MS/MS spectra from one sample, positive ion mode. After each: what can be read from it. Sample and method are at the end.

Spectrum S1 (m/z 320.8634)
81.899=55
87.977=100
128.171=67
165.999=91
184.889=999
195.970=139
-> Reads as inorganic or metal-containing ion. This scan alone may not settle the call. It comes off at 8.7 min.

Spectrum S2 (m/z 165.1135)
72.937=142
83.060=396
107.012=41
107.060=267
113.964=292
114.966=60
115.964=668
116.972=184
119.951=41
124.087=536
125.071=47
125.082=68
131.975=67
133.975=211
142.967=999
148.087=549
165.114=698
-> Tentative composition C8H13N4+. It comes off at 8.7 min.

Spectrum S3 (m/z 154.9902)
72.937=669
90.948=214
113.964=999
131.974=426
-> Reads as inorganic or metal-containing ion. It comes off at 8.6 min.

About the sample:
Organism or sample type: Rattus norvegicus
Instrument: Q Exactive
Study design: Rat cecum samples from two sites (MI and NY) were profiled by untargeted metabolomics as part of a study mapping gene-microbiome interactions and their effect on the microbiome and metabolome. Samples are run in plates together with blanks, washes and standard mixes.
Method: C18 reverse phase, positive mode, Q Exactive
Setting: site MI
Extract: 50% MeOH
Material: cecum
Data set: CMI - SEED - Cecum Metabolomics
Tags: rat, cecum, SEED, CMI
